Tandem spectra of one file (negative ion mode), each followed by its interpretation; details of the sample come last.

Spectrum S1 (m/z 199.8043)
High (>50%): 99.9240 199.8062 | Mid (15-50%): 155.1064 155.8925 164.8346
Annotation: Likely inorganic or metal-containing ion. (p = 0.80) The spectrum may be mixed. Retention time: 2.2 min. Energy setting: 21.5.

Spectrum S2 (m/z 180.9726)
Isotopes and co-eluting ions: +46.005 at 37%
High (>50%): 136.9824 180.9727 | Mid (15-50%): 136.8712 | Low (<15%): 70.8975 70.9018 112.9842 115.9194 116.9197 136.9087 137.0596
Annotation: Likely inorganic or metal-containing ion. (p = 0.80). Retention time: 2.2 min. Energy setting: 21.5.

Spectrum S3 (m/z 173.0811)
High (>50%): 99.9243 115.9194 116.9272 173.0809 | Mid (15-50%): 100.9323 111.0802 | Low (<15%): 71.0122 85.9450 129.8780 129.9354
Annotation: Likely inorganic or metal-containing ion. (p = 0.80) The spectrum may be mixed. Retention time: 2.2 min. Energy setting: 21.5.

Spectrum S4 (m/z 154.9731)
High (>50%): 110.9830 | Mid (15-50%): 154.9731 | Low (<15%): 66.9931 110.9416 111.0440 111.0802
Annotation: Likely inorganic or metal-containing ion. (p = 0.80). Retention time: 2.2 min. Energy setting: 21.5.

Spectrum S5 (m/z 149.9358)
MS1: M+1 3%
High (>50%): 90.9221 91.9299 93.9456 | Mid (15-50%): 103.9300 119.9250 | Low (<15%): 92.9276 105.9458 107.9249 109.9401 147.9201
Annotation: Likely inorganic or metal-containing ion. (p = 0.80). Retention time: 2.2 min. Energy setting: 21.5.

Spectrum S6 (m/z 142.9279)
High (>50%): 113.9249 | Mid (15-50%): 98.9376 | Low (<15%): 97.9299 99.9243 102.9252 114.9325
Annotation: Likely inorganic or metal-containing ion. (p = 0.80). Retention time: 2.2 min. Energy setting: 21.5.

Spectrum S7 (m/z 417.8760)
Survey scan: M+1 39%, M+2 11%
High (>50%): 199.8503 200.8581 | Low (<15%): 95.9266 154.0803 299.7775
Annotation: Likely inorganic or metal-containing ion. (p = 0.80). Retention time: 2.2 min. Energy setting: 21.5.

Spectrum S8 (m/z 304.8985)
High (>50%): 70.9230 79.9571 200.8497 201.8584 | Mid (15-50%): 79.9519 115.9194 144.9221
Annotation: Likely inorganic or metal-containing ion. (p = 0.80) The spectrum may be mixed. Retention time: 2.2 min. Energy setting: 21.5.

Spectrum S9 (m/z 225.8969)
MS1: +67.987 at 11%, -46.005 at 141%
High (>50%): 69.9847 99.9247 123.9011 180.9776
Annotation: Likely inorganic or metal-containing ion. (p = 0.65). Retention time: 2.2 min. Energy setting: 21.5.

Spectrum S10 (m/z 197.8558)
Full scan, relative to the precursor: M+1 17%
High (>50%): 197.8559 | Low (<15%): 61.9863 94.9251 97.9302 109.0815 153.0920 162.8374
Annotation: Likely inorganic or metal-containing ion. (p = 0.80). Retention time: 2.2 min. Energy setting: 21.5.

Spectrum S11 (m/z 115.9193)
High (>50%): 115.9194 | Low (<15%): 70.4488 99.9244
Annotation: Likely inorganic or metal-containing ion. This scan alone may not settle the call. (p = 0.78). Retention time: 2.2 min. Energy setting: 21.5.

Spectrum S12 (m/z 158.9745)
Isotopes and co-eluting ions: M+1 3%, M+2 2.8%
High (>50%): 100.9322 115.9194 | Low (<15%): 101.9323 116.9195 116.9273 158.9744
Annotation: Likely inorganic or metal-containing ion. (p = 0.80). Retention time: 2.2 min. Energy setting: 21.5.

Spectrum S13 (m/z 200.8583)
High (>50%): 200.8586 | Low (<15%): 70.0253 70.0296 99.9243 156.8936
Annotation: Likely inorganic or metal-containing ion. (p = 0.65). Retention time: 2.2 min. Energy setting: 21.5.

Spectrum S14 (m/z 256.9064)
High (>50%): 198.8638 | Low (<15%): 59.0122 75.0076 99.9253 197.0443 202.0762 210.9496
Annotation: Likely inorganic or metal-containing ion. This scan alone may not settle the call. (p = 0.78). Retention time: 2.2 min. Energy setting: 21.5.

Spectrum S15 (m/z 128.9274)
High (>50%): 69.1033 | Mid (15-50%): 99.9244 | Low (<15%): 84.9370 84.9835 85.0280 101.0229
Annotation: Likely inorganic or metal-containing ion. This scan alone may not settle the call. (p = 0.78) The spectrum may be mixed. Retention time: 2.2 min. Energy setting: 21.5.

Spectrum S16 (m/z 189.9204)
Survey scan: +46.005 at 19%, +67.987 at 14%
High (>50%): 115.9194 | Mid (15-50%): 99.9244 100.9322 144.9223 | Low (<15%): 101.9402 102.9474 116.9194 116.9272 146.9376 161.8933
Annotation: Likely inorganic or metal-containing ion. (p = 0.80). Retention time: 2.3 min. Energy setting: 21.5.

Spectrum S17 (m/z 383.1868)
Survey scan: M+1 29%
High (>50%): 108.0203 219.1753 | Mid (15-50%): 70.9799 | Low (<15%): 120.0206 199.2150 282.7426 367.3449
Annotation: Tentative composition C23H27O5-. (p = 0.78). Retention time: 2.3 min. Energy setting: 21.5.

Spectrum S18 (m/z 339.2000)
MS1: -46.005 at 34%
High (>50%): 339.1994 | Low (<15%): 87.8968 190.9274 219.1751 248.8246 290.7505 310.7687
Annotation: Tentative composition C19H31O3S-. This scan alone may not settle the call. Retention time: 2.3 min. Energy setting: 21.5.

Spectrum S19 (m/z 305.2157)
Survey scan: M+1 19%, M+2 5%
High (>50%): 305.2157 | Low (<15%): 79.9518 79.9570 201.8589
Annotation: Ion formula C16H33O3S-; adduct and structure open. This scan alone may not settle the call. Retention time: 2.3 min. Energy setting: 21.5.

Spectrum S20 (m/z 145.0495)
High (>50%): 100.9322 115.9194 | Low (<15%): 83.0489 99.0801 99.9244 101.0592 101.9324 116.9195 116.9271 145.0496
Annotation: Likely inorganic or metal-containing ion. (p = 0.80) The spectrum may be mixed. Retention time: 2.3 min. Energy setting: 21.5.

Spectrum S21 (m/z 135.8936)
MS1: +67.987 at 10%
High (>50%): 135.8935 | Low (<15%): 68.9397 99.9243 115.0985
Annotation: Likely inorganic or metal-containing ion. This scan alone may not settle the call. (p = 0.78). Retention time: 2.3 min. Energy setting: 21.5.

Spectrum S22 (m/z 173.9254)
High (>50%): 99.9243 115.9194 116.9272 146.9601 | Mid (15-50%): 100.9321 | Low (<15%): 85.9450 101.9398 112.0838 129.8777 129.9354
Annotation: Likely inorganic or metal-containing ion. (p = 0.80). Retention time: 2.3 min. Energy setting: 21.5.

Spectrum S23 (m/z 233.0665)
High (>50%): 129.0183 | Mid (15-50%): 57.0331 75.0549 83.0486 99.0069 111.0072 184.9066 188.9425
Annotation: Tentative composition C9H13O7-. Another ion of the same compound would help confirm this. The spectrum may be mixed. Retention time: 2.3 min. Energy setting: 21.5.

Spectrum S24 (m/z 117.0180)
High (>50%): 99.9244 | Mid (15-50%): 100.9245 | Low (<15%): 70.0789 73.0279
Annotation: Likely inorganic or metal-containing ion. (p = 0.80) The spectrum may be mixed. Retention time: 2.3 min. Energy setting: 21.5.

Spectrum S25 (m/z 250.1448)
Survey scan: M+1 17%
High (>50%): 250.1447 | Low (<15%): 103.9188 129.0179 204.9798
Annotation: Likely inorganic or metal-containing ion. This scan alone may not settle the call. (p = 0.78). Retention time: 2.3 min. Energy setting: 21.5.

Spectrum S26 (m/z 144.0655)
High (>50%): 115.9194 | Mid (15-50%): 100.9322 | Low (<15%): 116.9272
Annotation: Likely inorganic or metal-containing ion. (p = 0.80). Retention time: 2.4 min. Energy setting: 21.5.

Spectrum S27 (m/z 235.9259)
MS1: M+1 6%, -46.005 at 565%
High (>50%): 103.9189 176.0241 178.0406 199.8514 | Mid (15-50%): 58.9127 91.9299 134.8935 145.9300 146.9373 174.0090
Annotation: Likely inorganic or metal-containing ion. (p = 0.80). Retention time: 2.4 min. Energy setting: 21.5.

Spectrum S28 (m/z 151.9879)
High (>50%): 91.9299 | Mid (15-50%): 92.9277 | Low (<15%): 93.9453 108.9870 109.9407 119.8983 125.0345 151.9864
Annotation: Likely inorganic or metal-containing ion. (p = 0.80). Retention time: 2.4 min. Energy setting: 21.5.

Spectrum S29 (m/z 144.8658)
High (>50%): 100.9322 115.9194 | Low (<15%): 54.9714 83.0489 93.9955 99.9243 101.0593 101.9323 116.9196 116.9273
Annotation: Likely inorganic or metal-containing ion. (p = 0.80) The spectrum may be mixed. Retention time: 2.4 min. Energy setting: 21.5.

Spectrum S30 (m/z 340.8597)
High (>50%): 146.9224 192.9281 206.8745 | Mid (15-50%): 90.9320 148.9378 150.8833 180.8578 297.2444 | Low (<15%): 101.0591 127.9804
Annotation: Likely inorganic or metal-containing ion. (p = 0.80) The spectrum may be mixed. Retention time: 2.4 min. Energy setting: 21.5.

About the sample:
Organism: Solanum lycopersicum
Instrument: Thermo Q Exactive Plus Orbitrap
Method: C30 reversed phase, negative mode
Treatment: hypoxia (48 h waterlogging)
Extract: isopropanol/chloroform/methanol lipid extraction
Strain: Moneymaker
Material: roots
Sample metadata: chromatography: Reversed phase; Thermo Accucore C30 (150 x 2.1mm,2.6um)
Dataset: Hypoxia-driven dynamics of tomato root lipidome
